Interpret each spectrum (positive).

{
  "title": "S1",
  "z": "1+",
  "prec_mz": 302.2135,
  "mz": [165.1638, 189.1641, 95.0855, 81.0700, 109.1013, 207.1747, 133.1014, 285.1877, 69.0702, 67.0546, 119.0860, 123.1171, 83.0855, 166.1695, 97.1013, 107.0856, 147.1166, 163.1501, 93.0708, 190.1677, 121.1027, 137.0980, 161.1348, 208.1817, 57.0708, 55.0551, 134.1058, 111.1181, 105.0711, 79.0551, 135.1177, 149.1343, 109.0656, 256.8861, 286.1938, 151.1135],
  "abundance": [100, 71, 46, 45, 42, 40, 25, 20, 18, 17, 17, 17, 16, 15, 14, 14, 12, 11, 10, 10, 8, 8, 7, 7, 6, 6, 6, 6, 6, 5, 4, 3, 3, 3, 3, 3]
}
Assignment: Ion formula probably C16H32NO2S+. (p = 0.81). Retention 2.9 min.
Peak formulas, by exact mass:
  285.1877 C16H29O2S+
  207.1747 C14H23O+
  189.1641 C14H21+
  165.1638 C12H21+
  161.1348 C9H21S+
  147.1166 C11H15+
  133.1014 C10H13+
  123.1171 C9H15+
  119.0860 C9H11+
  111.1181 C8H15+
  109.1013 C8H13+
  107.0856 C8H11+
  105.0711 C8H9+
  97.1013 C7H13+
  95.0855 C7H11+
  93.0708 C7H9+
  83.0855 C6H11+
  81.0700 C6H9+
  79.0551 C6H7+
  69.0702 C5H9+
  67.0546 C5H7+
  57.0708 C4H9+
  55.0551 C4H7+

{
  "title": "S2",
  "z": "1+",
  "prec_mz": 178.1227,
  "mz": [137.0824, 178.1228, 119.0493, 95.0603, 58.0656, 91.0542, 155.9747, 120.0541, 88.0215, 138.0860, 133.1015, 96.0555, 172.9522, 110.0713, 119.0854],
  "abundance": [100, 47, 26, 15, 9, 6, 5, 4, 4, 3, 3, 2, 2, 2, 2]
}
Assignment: C11H16NO+; most likely C11H15NO as [M+H]+. No structure assigned. This scan alone may not settle the call. (p = 0.71). Retention 2.9 min.
Peak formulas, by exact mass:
  178.1228 precursor
  119.0493 C8H7O+
  91.0542 C7H7+
  58.0656 C3H8N+

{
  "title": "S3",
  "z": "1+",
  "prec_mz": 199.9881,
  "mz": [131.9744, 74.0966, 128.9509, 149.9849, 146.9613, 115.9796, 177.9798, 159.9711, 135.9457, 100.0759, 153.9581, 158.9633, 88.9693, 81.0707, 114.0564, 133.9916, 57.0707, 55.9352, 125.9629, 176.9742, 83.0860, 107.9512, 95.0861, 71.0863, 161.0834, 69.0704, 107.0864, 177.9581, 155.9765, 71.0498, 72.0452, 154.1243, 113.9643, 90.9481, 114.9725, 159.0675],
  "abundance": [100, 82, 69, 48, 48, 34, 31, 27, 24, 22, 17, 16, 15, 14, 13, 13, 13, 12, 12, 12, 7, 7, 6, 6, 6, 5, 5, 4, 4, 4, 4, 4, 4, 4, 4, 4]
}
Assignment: Reads as inorganic or metal-containing ion. (p = 0.80). Retention 2.9 min.

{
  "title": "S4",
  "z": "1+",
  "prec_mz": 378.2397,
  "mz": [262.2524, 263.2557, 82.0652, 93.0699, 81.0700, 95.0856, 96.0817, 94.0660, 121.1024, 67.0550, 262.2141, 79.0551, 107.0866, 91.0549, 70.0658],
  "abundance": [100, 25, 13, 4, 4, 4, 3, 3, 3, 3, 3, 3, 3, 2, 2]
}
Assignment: Composition C18H37NO5P+; not identified further. Retention 2.9 min.

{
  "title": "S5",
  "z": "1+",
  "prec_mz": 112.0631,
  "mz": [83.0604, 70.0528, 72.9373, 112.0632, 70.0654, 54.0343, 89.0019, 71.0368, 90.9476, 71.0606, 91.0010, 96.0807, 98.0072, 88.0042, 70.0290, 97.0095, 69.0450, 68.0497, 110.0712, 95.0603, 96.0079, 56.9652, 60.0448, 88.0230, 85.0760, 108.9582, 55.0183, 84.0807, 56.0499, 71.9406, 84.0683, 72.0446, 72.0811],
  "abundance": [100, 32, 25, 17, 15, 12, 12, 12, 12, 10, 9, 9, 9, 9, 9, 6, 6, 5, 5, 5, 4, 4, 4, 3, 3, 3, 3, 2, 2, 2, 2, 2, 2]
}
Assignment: Precursor loses C2H2O to 70.0528. Fragments with one fitting formula: 95.0603 C5H7N2+, 83.0604 C4H7N2+, 71.0606 C3H7N2+, 70.0654 C4H8N+, 70.0290 C3H4NO+, 69.0450 C3H5N2+, 68.0497 C4H6N+, 54.0343 C3H4N+. Formula: undetermined. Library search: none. Retention 3.0 min.

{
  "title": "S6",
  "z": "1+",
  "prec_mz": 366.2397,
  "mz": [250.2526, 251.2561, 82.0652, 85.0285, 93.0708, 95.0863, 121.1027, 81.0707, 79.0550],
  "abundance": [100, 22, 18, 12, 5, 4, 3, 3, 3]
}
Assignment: C17H37NO5P+; most likely C17H36NO5P as [M+H]+. No structure assigned. Retention 3.0 min.

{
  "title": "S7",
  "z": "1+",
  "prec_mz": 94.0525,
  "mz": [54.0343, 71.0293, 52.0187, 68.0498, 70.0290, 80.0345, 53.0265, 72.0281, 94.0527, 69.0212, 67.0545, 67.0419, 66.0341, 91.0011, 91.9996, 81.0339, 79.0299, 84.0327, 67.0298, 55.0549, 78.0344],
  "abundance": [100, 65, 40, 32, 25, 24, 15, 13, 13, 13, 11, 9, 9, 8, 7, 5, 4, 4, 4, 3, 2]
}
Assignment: Fragments with one fitting formula: 66.0341 C4H4N+, 54.0343 C3H4N+, 52.0187 C3H2N+. Formula: undetermined. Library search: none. Retention 3.0 min.

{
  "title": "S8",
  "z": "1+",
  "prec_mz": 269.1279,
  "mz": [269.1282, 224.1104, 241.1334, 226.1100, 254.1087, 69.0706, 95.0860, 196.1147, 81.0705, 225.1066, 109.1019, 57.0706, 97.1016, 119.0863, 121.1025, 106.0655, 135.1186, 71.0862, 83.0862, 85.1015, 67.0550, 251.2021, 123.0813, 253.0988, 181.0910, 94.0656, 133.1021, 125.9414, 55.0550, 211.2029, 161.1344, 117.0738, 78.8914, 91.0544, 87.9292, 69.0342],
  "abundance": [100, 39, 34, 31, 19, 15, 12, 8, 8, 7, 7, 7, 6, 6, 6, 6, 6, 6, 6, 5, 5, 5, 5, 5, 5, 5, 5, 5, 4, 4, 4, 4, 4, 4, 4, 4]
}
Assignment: Ion formula probably C16H17N2O2+. (p = 0.86). Retention 3.0 min.
Peak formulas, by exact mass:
  269.1282 precursor
  253.0988 C15H13N2O2+
  241.1334 C15H17N2O+
  133.1021 C10H13+
  123.0813 C8H11O+
  121.1025 C9H13+
  119.0863 C9H11+
  109.1019 C8H13+
  106.0655 C7H8N+
  95.0860 C7H11+
  94.0656 C6H8N+
  91.0544 C7H7+
  83.0862 C6H11+
  81.0705 C6H9+
  71.0862 C5H11+
  69.0706 C5H9+
  69.0342 C4H5O+
  67.0550 C5H7+
  57.0706 C4H9+
  55.0550 C4H7+

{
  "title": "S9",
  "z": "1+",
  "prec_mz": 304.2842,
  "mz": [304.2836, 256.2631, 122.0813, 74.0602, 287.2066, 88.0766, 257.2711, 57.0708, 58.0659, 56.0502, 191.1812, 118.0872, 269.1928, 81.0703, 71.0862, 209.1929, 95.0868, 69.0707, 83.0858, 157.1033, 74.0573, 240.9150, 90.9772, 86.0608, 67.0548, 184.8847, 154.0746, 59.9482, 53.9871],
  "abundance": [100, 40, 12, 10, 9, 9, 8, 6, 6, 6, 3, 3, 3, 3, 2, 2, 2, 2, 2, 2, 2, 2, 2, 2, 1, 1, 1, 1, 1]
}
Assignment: Ion formula probably C17H38NO3+. (p = 0.77). Retention 3.0 min.
Peak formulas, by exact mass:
  304.2836 precursor
  256.2631 C16H34NO+
  122.0813 C4H12NO3+
  118.0872 C5H12NO2+
  95.0868 C7H11+
  88.0766 C4H10NO+
  83.0858 C6H11+
  81.0703 C6H9+
  74.0602 C3H8NO+
  71.0862 C5H11+
  69.0707 C5H9+
  58.0659 C3H8N+
  57.0708 C4H9+
  56.0502 C3H6N+

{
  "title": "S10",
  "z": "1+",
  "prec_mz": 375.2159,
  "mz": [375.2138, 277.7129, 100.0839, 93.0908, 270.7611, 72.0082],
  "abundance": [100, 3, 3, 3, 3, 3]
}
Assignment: Ion formula probably C20H32NaO5+. This scan alone may not settle the call. Retention 3.0 min.

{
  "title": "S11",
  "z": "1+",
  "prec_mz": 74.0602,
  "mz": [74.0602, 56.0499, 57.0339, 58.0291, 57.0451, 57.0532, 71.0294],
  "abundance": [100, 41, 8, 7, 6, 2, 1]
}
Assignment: C3H8NO+; most likely C3H7NO as [M+H]+. No structure assigned. (p = 0.96). Retention 3.0 min.
Peak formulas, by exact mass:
  74.0602 precursor
  58.0291 C2H4NO+
  57.0339 C3H5O+
  56.0499 C3H6N+
Structure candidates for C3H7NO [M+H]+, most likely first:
  Aminoacetone, CC(=O)CN 42%
  Acetone oxime, CC(C)=NO 6%
  N-Methylacetamide, CNC(C)=O 3%
  3-Aminopropanal, NCCC=O 3%
  none of these 46%

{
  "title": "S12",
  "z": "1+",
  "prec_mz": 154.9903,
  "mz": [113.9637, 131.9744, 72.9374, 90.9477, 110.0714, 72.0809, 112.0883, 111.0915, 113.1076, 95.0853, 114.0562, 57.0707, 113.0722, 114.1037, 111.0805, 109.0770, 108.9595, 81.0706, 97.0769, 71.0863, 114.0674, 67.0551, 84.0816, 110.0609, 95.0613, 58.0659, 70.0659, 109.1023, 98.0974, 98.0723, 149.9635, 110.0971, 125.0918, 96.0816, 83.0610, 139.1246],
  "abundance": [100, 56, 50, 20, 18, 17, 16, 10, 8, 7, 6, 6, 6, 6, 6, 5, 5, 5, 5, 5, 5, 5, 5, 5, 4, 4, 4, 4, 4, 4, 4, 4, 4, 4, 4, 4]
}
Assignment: Probably not a sample metabolite as such: iron adduct ion, FeC4H7N2O+. (p = 0.90). Retention 3.0 min.

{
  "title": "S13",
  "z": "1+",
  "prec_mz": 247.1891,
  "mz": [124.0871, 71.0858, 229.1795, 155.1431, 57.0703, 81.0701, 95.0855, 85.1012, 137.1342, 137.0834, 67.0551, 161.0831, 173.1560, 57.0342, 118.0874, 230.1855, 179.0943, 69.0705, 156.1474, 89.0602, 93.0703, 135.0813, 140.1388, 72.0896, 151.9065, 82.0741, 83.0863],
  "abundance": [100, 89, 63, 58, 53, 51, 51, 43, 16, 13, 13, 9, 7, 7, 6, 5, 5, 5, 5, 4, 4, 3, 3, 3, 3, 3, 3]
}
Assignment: Likely the lipid MG 10:0 (C13H26O4, [M+H]+). (p = 0.84). Retention 3.1 min.
Peak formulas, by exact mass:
  229.1795 C13H25O3+
  155.1431 C10H19O+
  95.0855 C7H11+
  93.0703 C7H9+
  89.0602 C4H9O2+
  85.1012 C6H13+
  81.0701 C6H9+
  71.0858 C5H11+
  69.0705 C5H9+
  67.0551 C5H7+
  57.0703 C4H9+
  57.0342 C3H5O+

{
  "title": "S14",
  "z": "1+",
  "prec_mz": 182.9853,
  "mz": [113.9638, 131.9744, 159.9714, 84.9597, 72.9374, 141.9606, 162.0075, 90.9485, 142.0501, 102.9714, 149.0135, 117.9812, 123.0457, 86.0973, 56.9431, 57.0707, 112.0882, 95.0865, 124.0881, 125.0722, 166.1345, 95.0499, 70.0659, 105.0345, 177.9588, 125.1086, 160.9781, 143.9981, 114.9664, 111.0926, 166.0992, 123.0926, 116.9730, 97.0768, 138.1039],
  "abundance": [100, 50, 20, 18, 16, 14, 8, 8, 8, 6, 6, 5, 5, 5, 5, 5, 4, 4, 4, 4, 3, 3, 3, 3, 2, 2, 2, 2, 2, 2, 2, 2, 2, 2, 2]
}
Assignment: Reads as inorganic or metal-containing ion. (p = 0.80). Retention 3.1 min.

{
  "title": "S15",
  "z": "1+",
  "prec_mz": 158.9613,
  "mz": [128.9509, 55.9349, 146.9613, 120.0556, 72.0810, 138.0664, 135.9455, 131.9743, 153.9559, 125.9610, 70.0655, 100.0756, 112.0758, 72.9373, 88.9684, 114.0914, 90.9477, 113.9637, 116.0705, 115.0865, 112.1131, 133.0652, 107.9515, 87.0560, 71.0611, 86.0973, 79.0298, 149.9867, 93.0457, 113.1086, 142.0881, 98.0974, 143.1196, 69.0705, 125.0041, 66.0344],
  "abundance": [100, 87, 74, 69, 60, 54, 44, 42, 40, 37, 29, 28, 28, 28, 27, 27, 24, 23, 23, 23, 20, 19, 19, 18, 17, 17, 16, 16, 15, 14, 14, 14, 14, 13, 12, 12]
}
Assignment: Precursor loses CH2O to 128.9509. Formula: undetermined. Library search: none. Retention 3.1 min.

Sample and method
Organism: Mus musculus
Acquired on: Q-Exactive
Preparation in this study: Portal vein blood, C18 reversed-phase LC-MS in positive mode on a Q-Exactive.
Sample metadata: latitude and longitude as deposited: 32.84 N, 117.26 W; genotype: LDLR knockout; time: 6 weeks; medium: high-fat diet; material: portal vein blood; method: C18 reversed-phase, positive mode, Q-Exactive; treatment: intermittent hypoxia (IHH)
Data set: Mouse Blood Metabolites
